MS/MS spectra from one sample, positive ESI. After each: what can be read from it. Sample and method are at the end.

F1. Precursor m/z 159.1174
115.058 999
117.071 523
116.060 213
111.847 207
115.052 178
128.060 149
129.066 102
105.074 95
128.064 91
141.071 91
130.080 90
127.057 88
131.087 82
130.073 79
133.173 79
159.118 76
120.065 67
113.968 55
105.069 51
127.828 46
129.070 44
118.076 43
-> Ion formula C12H15+; adduct and structure open. This ion alone may not settle the call. Much of the strong signal is not assigned to this ion. Elutes at 309 s. Collision energy 15.

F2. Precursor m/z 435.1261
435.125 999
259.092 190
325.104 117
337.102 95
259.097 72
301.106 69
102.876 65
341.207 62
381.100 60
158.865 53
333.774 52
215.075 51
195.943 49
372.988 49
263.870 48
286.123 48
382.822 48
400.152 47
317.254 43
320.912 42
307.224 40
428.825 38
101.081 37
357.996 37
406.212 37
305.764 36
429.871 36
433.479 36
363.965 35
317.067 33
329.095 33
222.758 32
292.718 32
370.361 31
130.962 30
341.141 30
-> Precursor loses C6H8O6 to 259.097, C6H8O6 to 259.092. By mass alone: 101.081 C3H9N4+. Ranked ion formulas (unconfirmed): C16H23N2O12+ 0.08. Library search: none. Elutes at 316 s. Collision energy 15.

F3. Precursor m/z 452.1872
276.160 999 C16H22NO3+ loss of C6H8O6
275.152 477
189.054 373 C11H9O3+
275.145 321 C20H19O+ loss of C2H11NO8
276.154 305
277.161 288
295.201 262
131.050 230 C9H7O+
253.191 217
274.141 206
452.184 193
112.076 176 C6H10NO+
232.056 169
163.997 163
275.138 163
345.194 160
303.823 147
235.148 141 C18H19+
392.367 128
251.132 125
275.060 125
274.148 123
149.060 118 C9H9O2+
249.038 112 C12H9O6+
278.064 109
385.439 105
317.071 105
145.098 99
190.056 99
311.197 99
369.063 99
244.205 96 C17H26N+
317.063 93
258.220 93 C18H28N+ loss of C4H2O9
278.169 93
378.442 93
-> Likely formula C22H29NO9 ([M+H]+, ion C22H30NO9+). This scan alone may not settle the call. Elutes at 317 s. Collision energy 15.

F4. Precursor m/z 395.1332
191.107 999 C12H15O2+
117.070 431 C9H9+
145.102 203 C11H13+
105.071 117 C8H9+
223.130 101
192.110 84
157.102 80 C12H13+
145.126 68
146.105 50
307.861 50
201.921 41
358.070 40
191.073 38
198.038 38
352.118 38
232.838 36
245.940 36
145.013 34
130.056 33
257.090 33
128.057 31
192.105 31
251.962 31
-> Best ion formula, uncertain: C19H23O9+. This scan alone may not settle the call. Elutes at 322 s. Collision energy 15.

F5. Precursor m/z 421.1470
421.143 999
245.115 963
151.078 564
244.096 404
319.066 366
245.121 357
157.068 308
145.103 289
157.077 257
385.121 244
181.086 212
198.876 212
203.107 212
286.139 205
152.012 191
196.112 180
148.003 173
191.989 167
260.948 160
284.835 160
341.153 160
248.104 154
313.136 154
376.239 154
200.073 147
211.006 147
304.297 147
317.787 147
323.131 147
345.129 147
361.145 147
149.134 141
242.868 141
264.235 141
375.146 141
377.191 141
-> Ion formula C19H26NaO9+; adduct and structure open. This scan alone may not settle the call. Elutes at 327 s. Collision energy 15.

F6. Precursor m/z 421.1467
421.146 999 precursor
403.136 417 C19H24NaO8+ loss of H2O
323.127 153
341.138 130 C18H22NaO5+ loss of CH4O4
404.137 80
385.126 53
287.125 32 C15H20NaO4+ loss of C4H6O5
405.144 24
342.141 23
311.127 20 C17H20NaO4+ loss of C2H6O5
324.126 18
245.117 16
137.022 16
119.011 14
359.149 13
-> Likely formula C19H26O9 ([M+Na]+, ion C19H26NaO9+). This scan alone may not settle the call. Elutes at 340 s. Collision energy 15.

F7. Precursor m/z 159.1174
115.054 999 C9H7+ loss of C3H8
117.069 523 C9H9+ loss of C3H6
129.067 199
116.058 151
159.115 151
104.065 143
128.064 134
126.046 122
127.055 122
151.981 83
102.045 82
105.071 79 C8H9+ loss of C4H6
105.067 76
140.107 68
103.056 56
145.065 56
151.003 50
131.075 45
144.055 45
-> Ion formula C12H15+; adduct and structure open. This scan alone may not settle the call. Elutes at 345 s. Collision energy 15.

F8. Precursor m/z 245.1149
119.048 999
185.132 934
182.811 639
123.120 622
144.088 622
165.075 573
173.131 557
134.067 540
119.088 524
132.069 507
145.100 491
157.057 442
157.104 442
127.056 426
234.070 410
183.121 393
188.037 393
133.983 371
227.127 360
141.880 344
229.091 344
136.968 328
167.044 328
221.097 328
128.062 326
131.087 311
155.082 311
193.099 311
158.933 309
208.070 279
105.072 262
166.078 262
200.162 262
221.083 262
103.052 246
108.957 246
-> Best ion formula, uncertain: C13H18NaO3+. This ion alone may not settle the call. Much of the strong signal is not assigned to this ion. Elutes at 375 s. Collision energy 15.

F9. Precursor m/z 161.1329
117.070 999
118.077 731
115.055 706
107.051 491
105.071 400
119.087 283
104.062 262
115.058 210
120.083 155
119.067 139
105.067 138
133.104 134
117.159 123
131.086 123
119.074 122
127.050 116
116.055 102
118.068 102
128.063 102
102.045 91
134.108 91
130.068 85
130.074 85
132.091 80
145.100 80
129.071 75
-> Precursor loses C3H6 to 119.087, C4H8 to 105.071. By mass alone: 131.086 C10H11+, 119.087 C9H11+, 117.070 C9H9+, 105.071 C8H9+. Formula: undetermined. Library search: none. Elutes at 417 s. Collision energy 15.

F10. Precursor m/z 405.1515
405.152 999 precursor
387.142 375 C19H24NaO7+ loss of H2O
295.130 156 C17H20NaO3+ loss of C2H6O5
229.119 82 C13H18NaO2+ loss of C6H8O6
325.139 76 C18H22NaO4+ loss of CH4O4
388.146 60
271.133 57
351.118 56
161.132 54
296.132 50
119.086 43 C9H11+
307.130 36
112.845 34
369.133 30
202.089 28
241.780 27
268.753 26
276.178 24
351.127 23
230.125 23
388.138 22
294.290 21
396.276 21
141.899 20
381.312 20
196.036 20
297.142 18
300.710 18
339.331 18
353.293 18
319.857 17
105.069 17 C8H9+
106.887 17
285.998 17
370.063 17
145.011 17 C3H6NaO5+
-> Best ion formula, uncertain: C19H26NaO8+. Elutes at 443 s. Collision energy 15.

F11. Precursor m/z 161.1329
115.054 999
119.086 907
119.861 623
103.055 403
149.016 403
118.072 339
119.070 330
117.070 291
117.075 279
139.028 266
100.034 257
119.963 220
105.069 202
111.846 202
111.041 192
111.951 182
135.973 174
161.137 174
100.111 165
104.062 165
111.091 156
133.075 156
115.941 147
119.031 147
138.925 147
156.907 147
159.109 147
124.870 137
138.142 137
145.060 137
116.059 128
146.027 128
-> Best ion formula, uncertain: C12H17+. This scan alone may not settle the call. Much of the strong signal is not assigned to this ion. Elutes at 447 s. Collision energy 15.

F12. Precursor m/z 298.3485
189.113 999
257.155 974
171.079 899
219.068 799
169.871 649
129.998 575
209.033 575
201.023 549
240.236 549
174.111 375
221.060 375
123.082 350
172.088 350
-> Best ion formula, uncertain: C20H44N+. This scan alone may not settle the call. Much of the strong signal is not assigned to this ion. Elutes at 498 s. Collision energy 15.

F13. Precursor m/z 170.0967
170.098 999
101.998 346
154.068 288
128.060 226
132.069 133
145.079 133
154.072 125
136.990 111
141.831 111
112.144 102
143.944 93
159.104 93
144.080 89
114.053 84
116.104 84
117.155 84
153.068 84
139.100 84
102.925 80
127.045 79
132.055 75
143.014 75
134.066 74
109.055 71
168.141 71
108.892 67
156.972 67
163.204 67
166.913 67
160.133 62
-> Best ion formula, uncertain: C12H12N+. This scan alone may not settle the call. Much of the strong signal is not assigned to this ion. Elutes at 572 s. Collision energy 15.

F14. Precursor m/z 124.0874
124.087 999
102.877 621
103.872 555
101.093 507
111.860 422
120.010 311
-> Best ion formula, uncertain: C6H10N3+. This scan alone may not settle the call. Much of the strong signal is not assigned to this ion. Elutes at 584 s. Collision energy 15.

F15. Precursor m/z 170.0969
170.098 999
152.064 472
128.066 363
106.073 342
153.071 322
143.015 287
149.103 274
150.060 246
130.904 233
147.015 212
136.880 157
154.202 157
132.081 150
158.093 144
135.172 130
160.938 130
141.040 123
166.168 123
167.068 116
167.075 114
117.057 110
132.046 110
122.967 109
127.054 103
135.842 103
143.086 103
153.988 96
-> Precursor loses NH3 to 153.071, HCN to 143.086. By mass alone: 143.086 C11H11+. Formula: undetermined. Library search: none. Elutes at 587 s. Collision energy 15.

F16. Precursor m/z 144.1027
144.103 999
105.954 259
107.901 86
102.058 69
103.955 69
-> Ion formula C7H14NO2+; adduct and structure open. This scan alone may not settle the call. Elutes at 588 s. Collision energy 15.

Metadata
MS platform: Waters SYNAPT G2-S
